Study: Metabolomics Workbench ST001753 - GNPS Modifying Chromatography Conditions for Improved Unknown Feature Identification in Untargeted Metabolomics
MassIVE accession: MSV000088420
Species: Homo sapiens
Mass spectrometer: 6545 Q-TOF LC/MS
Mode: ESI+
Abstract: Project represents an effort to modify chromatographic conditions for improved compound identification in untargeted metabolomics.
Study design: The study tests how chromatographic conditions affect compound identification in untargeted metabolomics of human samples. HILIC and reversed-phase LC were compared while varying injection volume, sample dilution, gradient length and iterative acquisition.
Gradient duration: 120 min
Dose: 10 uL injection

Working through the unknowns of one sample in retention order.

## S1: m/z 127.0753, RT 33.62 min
41.037[6] [C3H5+]
43.054[26] [C3H7+]
53.037[5] [C4H5+]
67.054[10] [C5H7+]
77.037[10] [C6H5+]
79.050[4]
81.069[100] [C6H9+]
109.074[7]
Which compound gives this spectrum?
Likely formula C7H10O2 ([M+H]+, ion C7H11O2+). Estimated probability 0.89.

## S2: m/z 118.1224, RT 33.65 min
44.050[20] [C2H6N+]
45.034[24] [C2H5O+]
58.066[100] [C3H8N+]
59.073[83]
72.081[13] [C4H10N+]
74.096[4]
90.091[4]
91.054[3]
100.112[10] [C6H14N+]
118.121[9] [C6H16NO+ (precursor)]
Which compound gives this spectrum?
[M+H]+ of C6H15NO, probably N,N-Diethylethanolamine, CCN(CC)CCO. Class: Organonitrogen compounds. Estimated probability 0.79.
Candidates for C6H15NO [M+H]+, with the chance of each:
N,N-Diethylethanolamine, CCN(CC)CCO, p=79%
not listed, p=21%

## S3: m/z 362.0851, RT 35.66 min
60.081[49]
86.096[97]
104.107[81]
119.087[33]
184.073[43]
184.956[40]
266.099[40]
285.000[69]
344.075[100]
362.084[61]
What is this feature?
Neutral losses: H2O to 344.075. Low-mass fragments fit 104.107 C5H14NO+, 86.096 C5H12N+, 60.081 C3H10N+. Formula candidates: C12H16N3O10+ (score 0.23, explains 92%). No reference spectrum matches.

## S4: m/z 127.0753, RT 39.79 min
43.019[9] [C2H3O+]
43.055[17] [C3H7+]
45.045[6]
53.040[10] [C4H5+]
57.937[14]
67.055[8] [C5H7+]
79.054[11] [C6H7+]
81.071[100] [C6H9+]
85.050[4]
127.076[5] [C7H11O2+ (precursor)]
Identity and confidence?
Likely formula C7H10O2 ([M+H]+, ion C7H11O2+). Estimated probability 0.88.

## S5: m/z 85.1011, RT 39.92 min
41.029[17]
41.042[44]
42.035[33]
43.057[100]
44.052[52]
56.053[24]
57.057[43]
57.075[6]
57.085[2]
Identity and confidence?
Ion formula C6H13+; adduct and structure open. A better scan would help confirm this. Much of the strong signal is not assigned to this ion.

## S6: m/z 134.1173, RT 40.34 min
44.049[26] [C2H6N+]
45.033[19] [C2H5O+]
58.064[24] [C3H8N+]
64.927[5]
71.068[33]
72.080[22] [C4H10N+]
74.059[17] [C3H8NO+]
86.096[100] [C5H12N+]
102.091[30] [C5H12NO+]
116.108[28] [C6H14NO+]
What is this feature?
Likely formula C6H15NO2 ([M+H]+, ion C6H16NO2+). Class: Organonitrogen compounds. Estimated probability 0.88.
Candidates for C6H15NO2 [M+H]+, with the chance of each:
Ethyl diethanolamine, CCN(CCO)CCO, p=16%
N,N-diethyl-2-hydroxyethanamine oxide, CC[N+]([O-])(CC)CCO (in silico), p=7%
not listed, p=77%

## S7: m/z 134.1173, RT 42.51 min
42.034[12] [C2H4N+]
58.066[32] [C3H8N+]
58.088[3]
60.045[27] [C2H6NO+]
64.928[47]
79.056[13]
86.097[100] [C5H12N+]
87.913[2]
118.064[23]
118.085[2]
Best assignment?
Likely formula C6H15NO2 ([M+H]+, ion C6H16NO2+). Estimated probability 0.87.

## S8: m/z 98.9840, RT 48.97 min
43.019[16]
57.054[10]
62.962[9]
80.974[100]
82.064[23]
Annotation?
Neutral losses: H2O to 80.974. Formula: undetermined. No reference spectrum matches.

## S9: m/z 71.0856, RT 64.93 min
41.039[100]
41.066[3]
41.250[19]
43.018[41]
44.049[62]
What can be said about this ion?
Ion formula probably C5H11+.

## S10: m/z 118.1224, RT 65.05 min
43.057[27]
44.052[27]
58.066[100] [C3H8N+]
59.074[81]
60.044[11] [C2H6NO+]
66.019[5]
100.111[13] [C6H14N+]
100.124[4]
Annotation?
[M+H]+ of C6H15NO, probably N,N-Diethylethanolamine, CCN(CC)CCO. Class: Organonitrogen compounds. Estimated probability 0.81.
Candidates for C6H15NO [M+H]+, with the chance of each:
N,N-Diethylethanolamine, CCN(CC)CCO, p=81%
not listed, p=19%

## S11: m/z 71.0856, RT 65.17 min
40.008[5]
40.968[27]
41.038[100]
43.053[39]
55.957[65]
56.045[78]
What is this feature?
Ion formula probably C5H11+.

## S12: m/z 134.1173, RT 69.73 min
57.936[2]
58.064[17] [C3H8N+]
64.927[16]
72.082[18] [C4H10N+]
86.097[100] [C5H12N+]
91.049[18]
91.071[3]
117.045[14]
117.068[2]
Best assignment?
Likely formula C6H15NO2 ([M+H]+, ion C6H16NO2+). Estimated probability 0.89.

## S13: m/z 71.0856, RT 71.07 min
41.040[100] [C3H5+]
41.062[3]
41.071[3]
43.019[75]
43.055[77] [C3H7+]
What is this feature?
Ion formula C5H11+; adduct and structure open. A better scan would help confirm this. Estimated probability 0.94.

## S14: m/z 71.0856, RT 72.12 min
41.038[100] [C3H5+]
41.065[4]
44.049[29]
53.038[64]
53.060[8]
Annotation?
Ion formula C5H11+; adduct and structure open. Estimated probability 0.98.

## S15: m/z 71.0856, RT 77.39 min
41.039[100] [C3H5+]
41.064[7]
43.051[17]
54.033[11]
54.990[44]
Which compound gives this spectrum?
Ion formula C5H11+; adduct and structure open. Estimated probability 0.92.
